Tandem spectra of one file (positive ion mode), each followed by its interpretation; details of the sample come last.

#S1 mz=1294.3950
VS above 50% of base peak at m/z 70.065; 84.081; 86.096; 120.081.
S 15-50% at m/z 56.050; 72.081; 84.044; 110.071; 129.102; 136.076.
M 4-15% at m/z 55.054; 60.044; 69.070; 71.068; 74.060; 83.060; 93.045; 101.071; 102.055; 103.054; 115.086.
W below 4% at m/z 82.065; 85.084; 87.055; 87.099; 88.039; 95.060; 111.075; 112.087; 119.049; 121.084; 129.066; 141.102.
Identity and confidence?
Low-mass fragments fit 136.076 C8H10NO+, 129.102 C6H13N2O+, 115.086 C5H11N2O+, 110.071 C5H8N3+, 103.054 C8H7+, 102.055 C4H8NO2+, 101.071 C4H9N2O+, 93.045 C5H5N2+, 86.096 C5H12N+, 84.081 C5H10N+, 84.044 C4H6NO+, 83.060 C4H7N2+, 74.060 C3H8NO+, 72.081 C4H10N+, 70.065 C4H8N+, 69.070 C5H9+, 56.050 C3H6N+, 55.054 C4H7+. Often a marker: 136.076 (tyrosine immonium), 110.071 (histidine immonium), 86.096 (leucine or isoleucine immonium); isomers are possible. RT 4.7 min.

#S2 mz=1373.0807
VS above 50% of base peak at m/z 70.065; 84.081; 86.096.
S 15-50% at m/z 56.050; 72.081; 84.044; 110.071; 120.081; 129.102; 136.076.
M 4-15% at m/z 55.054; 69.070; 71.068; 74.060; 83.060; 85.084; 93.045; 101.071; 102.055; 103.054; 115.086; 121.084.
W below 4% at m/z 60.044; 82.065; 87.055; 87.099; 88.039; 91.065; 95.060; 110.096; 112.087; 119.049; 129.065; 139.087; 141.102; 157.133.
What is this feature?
Low-mass fragments fit 136.076 C8H10NO+, 129.102 C6H13N2O+, 110.071 C5H8N3+, 103.054 C8H7+, 102.055 C4H8NO2+, 101.071 C4H9N2O+, 93.045 C5H5N2+, 86.096 C5H12N+, 84.081 C5H10N+, 84.044 C4H6NO+, 83.060 C4H7N2+, 74.060 C3H8NO+, 72.081 C4H10N+, 70.065 C4H8N+, 69.070 C5H9+, 56.050 C3H6N+, 55.054 C4H7+. Often a marker: 136.076 (tyrosine immonium), 110.071 (histidine immonium), 86.096 (leucine or isoleucine immonium); isomers are possible. RT 4.7 min.

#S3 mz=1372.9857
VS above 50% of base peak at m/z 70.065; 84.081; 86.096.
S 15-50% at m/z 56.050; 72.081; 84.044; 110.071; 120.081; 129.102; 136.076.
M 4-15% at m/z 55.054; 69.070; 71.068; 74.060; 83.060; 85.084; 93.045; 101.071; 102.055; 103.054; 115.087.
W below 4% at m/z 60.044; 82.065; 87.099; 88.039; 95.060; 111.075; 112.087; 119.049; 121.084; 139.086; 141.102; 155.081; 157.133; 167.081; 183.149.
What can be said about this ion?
Low-mass fragments fit 136.076 C8H10NO+, 129.102 C6H13N2O+, 115.087 C5H11N2O+, 110.071 C5H8N3+, 103.054 C8H7+, 102.055 C4H8NO2+, 101.071 C4H9N2O+, 93.045 C5H5N2+, 86.096 C5H12N+, 84.081 C5H10N+, 84.044 C4H6NO+, 83.060 C4H7N2+, 74.060 C3H8NO+, 72.081 C4H10N+, 70.065 C4H8N+, 56.050 C3H6N+, 55.054 C4H7+. Often a marker: 136.076 (tyrosine immonium), 110.071 (histidine immonium), 86.096 (leucine or isoleucine immonium); isomers are possible. RT 4.7 min.

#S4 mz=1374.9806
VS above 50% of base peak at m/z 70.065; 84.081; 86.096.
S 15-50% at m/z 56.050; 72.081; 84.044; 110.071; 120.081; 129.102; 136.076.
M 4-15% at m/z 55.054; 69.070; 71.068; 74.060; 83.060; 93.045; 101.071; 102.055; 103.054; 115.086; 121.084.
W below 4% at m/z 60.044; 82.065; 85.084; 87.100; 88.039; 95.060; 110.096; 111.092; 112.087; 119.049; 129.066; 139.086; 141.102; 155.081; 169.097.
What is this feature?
Low-mass fragments fit 136.076 C8H10NO+, 129.102 C6H13N2O+, 110.071 C5H8N3+, 103.054 C8H7+, 102.055 C4H8NO2+, 101.071 C4H9N2O+, 93.045 C5H5N2+, 86.096 C5H12N+, 84.081 C5H10N+, 84.044 C4H6NO+, 83.060 C4H7N2+, 74.060 C3H8NO+, 72.081 C4H10N+, 70.065 C4H8N+, 56.050 C3H6N+, 55.054 C4H7+. Often a marker: 136.076 (tyrosine immonium), 110.071 (histidine immonium), 86.096 (leucine or isoleucine immonium); isomers are possible. RT 4.7 min.

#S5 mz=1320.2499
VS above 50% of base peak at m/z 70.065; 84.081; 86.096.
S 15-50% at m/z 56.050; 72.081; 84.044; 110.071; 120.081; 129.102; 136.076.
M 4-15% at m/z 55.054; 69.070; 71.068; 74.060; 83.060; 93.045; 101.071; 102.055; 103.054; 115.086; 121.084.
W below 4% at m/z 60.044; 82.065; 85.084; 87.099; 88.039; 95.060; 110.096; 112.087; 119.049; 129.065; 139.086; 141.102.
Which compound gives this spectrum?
Low-mass fragments fit 136.076 C8H10NO+, 129.102 C6H13N2O+, 110.071 C5H8N3+, 103.054 C8H7+, 102.055 C4H8NO2+, 101.071 C4H9N2O+, 93.045 C5H5N2+, 86.096 C5H12N+, 84.081 C5H10N+, 84.044 C4H6NO+, 83.060 C4H7N2+, 72.081 C4H10N+, 70.065 C4H8N+, 56.050 C3H6N+, 55.054 C4H7+. Often a marker: 136.076 (tyrosine immonium), 110.071 (histidine immonium), 86.096 (leucine or isoleucine immonium); isomers are possible. RT 4.7 min.

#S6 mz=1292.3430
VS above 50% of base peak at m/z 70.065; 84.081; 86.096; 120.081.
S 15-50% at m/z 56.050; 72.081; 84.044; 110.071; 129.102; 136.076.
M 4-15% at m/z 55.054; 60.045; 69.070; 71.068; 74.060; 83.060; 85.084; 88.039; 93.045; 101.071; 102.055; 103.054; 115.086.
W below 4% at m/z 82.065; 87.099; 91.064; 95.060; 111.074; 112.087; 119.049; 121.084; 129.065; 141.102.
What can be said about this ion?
Low-mass fragments fit 136.076 C8H10NO+, 129.102 C6H13N2O+, 110.071 C5H8N3+, 103.054 C8H7+, 102.055 C4H8NO2+, 101.071 C4H9N2O+, 93.045 C5H5N2+, 86.096 C5H12N+, 84.081 C5H10N+, 84.044 C4H6NO+, 83.060 C4H7N2+, 74.060 C3H8NO+, 72.081 C4H10N+, 70.065 C4H8N+, 69.070 C5H9+, 56.050 C3H6N+, 55.054 C4H7+. Often a marker: 136.076 (tyrosine immonium), 110.071 (histidine immonium), 86.096 (leucine or isoleucine immonium); isomers are possible. RT 4.7 min.

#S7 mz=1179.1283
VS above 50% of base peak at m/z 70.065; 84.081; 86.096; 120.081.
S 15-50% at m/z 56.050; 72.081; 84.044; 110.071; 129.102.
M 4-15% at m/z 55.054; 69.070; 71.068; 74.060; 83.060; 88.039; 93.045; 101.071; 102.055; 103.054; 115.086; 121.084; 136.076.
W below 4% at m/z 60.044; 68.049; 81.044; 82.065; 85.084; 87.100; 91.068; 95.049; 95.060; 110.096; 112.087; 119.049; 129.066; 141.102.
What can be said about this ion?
Low-mass fragments fit 136.076 C8H10NO+, 129.102 C6H13N2O+, 110.071 C5H8N3+, 103.054 C8H7+, 102.055 C4H8NO2+, 101.071 C4H9N2O+, 93.045 C5H5N2+, 86.096 C5H12N+, 84.081 C5H10N+, 84.044 C4H6NO+, 83.060 C4H7N2+, 74.060 C3H8NO+, 72.081 C4H10N+, 70.065 C4H8N+, 69.070 C5H9+, 56.050 C3H6N+, 55.054 C4H7+. Often a marker: 110.071 (histidine immonium), 86.096 (leucine or isoleucine immonium), 84.081 (lysine or pipecolate immonium); isomers are possible. RT 4.8 min.

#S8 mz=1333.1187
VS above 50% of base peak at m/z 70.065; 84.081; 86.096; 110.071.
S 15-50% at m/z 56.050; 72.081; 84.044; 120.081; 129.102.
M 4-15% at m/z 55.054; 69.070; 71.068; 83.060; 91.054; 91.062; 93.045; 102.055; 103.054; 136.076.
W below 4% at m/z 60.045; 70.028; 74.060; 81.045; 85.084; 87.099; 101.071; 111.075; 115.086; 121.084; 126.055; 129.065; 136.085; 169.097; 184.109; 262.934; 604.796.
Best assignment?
Low-mass fragments fit 136.076 C8H10NO+, 129.102 C6H13N2O+, 110.071 C5H8N3+, 103.054 C8H7+, 102.055 C4H8NO2+, 93.045 C5H5N2+, 91.054 C7H7+, 86.096 C5H12N+, 84.081 C5H10N+, 84.044 C4H6NO+, 83.060 C4H7N2+, 72.081 C4H10N+, 70.065 C4H8N+, 69.070 C5H9+, 56.050 C3H6N+, 55.054 C4H7+. Often a marker: 110.071 (histidine immonium), 86.096 (leucine or isoleucine immonium), 84.081 (lysine or pipecolate immonium); isomers are possible. RT 4.7 min.

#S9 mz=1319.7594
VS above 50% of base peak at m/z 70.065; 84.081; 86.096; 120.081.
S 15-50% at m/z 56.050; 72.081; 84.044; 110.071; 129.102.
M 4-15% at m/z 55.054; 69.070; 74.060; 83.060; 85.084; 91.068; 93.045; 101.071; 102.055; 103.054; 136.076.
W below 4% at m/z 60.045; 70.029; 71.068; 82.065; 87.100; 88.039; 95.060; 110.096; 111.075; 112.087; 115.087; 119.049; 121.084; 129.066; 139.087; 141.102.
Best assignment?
Low-mass fragments fit 136.076 C8H10NO+, 129.102 C6H13N2O+, 110.071 C5H8N3+, 103.054 C8H7+, 102.055 C4H8NO2+, 101.071 C4H9N2O+, 93.045 C5H5N2+, 86.096 C5H12N+, 84.081 C5H10N+, 84.044 C4H6NO+, 83.060 C4H7N2+, 72.081 C4H10N+, 70.065 C4H8N+, 56.050 C3H6N+, 55.054 C4H7+. Often a marker: 110.071 (histidine immonium), 86.096 (leucine or isoleucine immonium), 84.081 (lysine or pipecolate immonium); isomers are possible. RT 4.7 min.

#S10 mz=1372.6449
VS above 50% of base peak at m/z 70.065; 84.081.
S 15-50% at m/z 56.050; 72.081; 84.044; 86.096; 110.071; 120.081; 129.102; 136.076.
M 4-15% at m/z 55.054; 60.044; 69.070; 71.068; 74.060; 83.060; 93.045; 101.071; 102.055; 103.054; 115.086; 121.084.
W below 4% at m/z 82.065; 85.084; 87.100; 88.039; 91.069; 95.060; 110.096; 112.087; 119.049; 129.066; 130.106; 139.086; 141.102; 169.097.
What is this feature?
Low-mass fragments fit 136.076 C8H10NO+, 129.102 C6H13N2O+, 110.071 C5H8N3+, 103.054 C8H7+, 102.055 C4H8NO2+, 101.071 C4H9N2O+, 93.045 C5H5N2+, 86.096 C5H12N+, 84.081 C5H10N+, 84.044 C4H6NO+, 83.060 C4H7N2+, 74.060 C3H8NO+, 72.081 C4H10N+, 70.065 C4H8N+, 56.050 C3H6N+, 55.054 C4H7+. Often a marker: 136.076 (tyrosine immonium), 110.071 (histidine immonium), 86.096 (leucine or isoleucine immonium); isomers are possible. RT 4.7 min.

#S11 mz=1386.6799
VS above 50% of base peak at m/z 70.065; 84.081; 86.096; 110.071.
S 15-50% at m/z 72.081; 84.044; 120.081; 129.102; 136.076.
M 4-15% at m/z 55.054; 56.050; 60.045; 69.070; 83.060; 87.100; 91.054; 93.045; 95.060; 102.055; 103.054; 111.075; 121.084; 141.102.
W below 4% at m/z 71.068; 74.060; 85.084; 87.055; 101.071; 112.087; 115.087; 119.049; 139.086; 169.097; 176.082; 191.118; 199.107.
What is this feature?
Likely CC(C)CC(C(=O)NC(Cc1c[nH]c2ccccc12)C(N)=O)N1CCC2(CCCN2C(=O)C(Cc2ccc(O)cc2)NC(=O)C(Cc2ccccc2)NC(=O)C(CCCCN)NC(=O)C(CC(N)=O)NC(=O)C2CCCN2C(=O)C(CC(=O)O)NC(=O)C(C)NC(=O)C2CCC(=O)N2)C1=O or a close isomer (C69H91N15O16, [M+H]+). Estimated probability 0.71. RT 4.7 min.
Assigned peaks: 141.102 C7H13N2O+ | 136.076 C8H10NO+ | 129.102 C6H13N2O+ | 110.071 C5H8N3+ | 103.054 C8H7+ | 102.055 C4H8NO2+ | 95.060 C5H7N2+ | 93.045 C5H5N2+ | 91.054 C7H7+ | 86.096 C5H12N+ | 84.081 C5H10N+ | 84.044 C4H6NO+ | 83.060 C4H7N2+ | 72.081 C4H10N+ | 70.065 C4H8N+ | 69.070 C5H9+ | 60.045 C2H6NO+ | 56.050 C3H6N+ | 55.054 C4H7+

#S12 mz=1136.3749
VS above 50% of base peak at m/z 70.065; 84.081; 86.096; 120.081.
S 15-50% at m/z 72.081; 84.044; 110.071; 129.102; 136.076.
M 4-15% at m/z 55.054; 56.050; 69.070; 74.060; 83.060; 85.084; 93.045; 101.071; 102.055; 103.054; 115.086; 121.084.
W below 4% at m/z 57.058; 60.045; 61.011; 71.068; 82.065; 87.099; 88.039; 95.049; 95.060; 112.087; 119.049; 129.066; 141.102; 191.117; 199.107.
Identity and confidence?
Low-mass fragments fit 136.076 C8H10NO+, 129.102 C6H13N2O+, 110.071 C5H8N3+, 103.054 C8H7+, 102.055 C4H8NO2+, 86.096 C5H12N+, 84.081 C5H10N+, 84.044 C4H6NO+, 83.060 C4H7N2+, 74.060 C3H8NO+, 72.081 C4H10N+, 70.065 C4H8N+, 69.070 C5H9+, 56.050 C3H6N+, 55.054 C4H7+. Often a marker: 136.076 (tyrosine immonium), 110.071 (histidine immonium), 86.096 (leucine or isoleucine immonium); isomers are possible. RT 4.7 min.

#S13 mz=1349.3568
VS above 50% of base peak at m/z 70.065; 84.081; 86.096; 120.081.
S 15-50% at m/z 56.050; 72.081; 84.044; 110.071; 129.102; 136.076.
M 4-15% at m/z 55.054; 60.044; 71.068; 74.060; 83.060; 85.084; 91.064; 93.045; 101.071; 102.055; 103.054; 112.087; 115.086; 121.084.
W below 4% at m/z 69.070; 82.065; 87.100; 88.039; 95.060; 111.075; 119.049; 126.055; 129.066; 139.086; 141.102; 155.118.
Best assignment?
Low-mass fragments fit 136.076 C8H10NO+, 129.102 C6H13N2O+, 115.086 C5H11N2O+, 110.071 C5H8N3+, 103.054 C8H7+, 102.055 C4H8NO2+, 101.071 C4H9N2O+, 93.045 C5H5N2+, 86.096 C5H12N+, 84.081 C5H10N+, 84.044 C4H6NO+, 83.060 C4H7N2+, 74.060 C3H8NO+, 72.081 C4H10N+, 70.065 C4H8N+, 56.050 C3H6N+, 55.054 C4H7+. Often a marker: 136.076 (tyrosine immonium), 110.071 (histidine immonium), 86.096 (leucine or isoleucine immonium); isomers are possible. RT 4.7 min.

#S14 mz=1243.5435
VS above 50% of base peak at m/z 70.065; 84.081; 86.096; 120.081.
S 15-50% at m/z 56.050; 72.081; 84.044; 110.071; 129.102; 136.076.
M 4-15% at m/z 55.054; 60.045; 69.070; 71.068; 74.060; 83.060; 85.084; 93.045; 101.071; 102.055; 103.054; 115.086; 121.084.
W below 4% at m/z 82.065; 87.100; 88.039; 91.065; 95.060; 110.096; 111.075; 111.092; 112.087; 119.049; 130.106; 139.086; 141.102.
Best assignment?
Low-mass fragments fit 136.076 C8H10NO+, 129.102 C6H13N2O+, 115.086 C5H11N2O+, 110.071 C5H8N3+, 103.054 C8H7+, 102.055 C4H8NO2+, 101.071 C4H9N2O+, 93.045 C5H5N2+, 86.096 C5H12N+, 84.081 C5H10N+, 84.044 C4H6NO+, 83.060 C4H7N2+, 74.060 C3H8NO+, 72.081 C4H10N+, 70.065 C4H8N+, 69.070 C5H9+, 56.050 C3H6N+, 55.054 C4H7+. Often a marker: 136.076 (tyrosine immonium), 110.071 (histidine immonium), 86.096 (leucine or isoleucine immonium); isomers are possible. RT 4.7 min.

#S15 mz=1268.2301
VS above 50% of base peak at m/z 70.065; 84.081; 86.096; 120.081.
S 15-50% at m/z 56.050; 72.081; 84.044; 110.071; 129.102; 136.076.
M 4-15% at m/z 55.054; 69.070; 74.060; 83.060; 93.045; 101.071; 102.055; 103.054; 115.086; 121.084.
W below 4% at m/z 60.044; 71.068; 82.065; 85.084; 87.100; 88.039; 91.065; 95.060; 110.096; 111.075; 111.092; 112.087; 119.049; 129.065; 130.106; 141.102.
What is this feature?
Low-mass fragments fit 136.076 C8H10NO+, 129.102 C6H13N2O+, 110.071 C5H8N3+, 103.054 C8H7+, 102.055 C4H8NO2+, 101.071 C4H9N2O+, 93.045 C5H5N2+, 86.096 C5H12N+, 84.081 C5H10N+, 84.044 C4H6NO+, 83.060 C4H7N2+, 74.060 C3H8NO+, 72.081 C4H10N+, 70.065 C4H8N+, 69.070 C5H9+, 56.050 C3H6N+, 55.054 C4H7+. Often a marker: 136.076 (tyrosine immonium), 110.071 (histidine immonium), 86.096 (leucine or isoleucine immonium); isomers are possible. RT 4.7 min.

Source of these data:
Organism: Mus musculus
Acquired on: Q Exactive
Material: blood serum
Extract: 70% methanol
Study: BAAT knockout mouse metabolome
Accession: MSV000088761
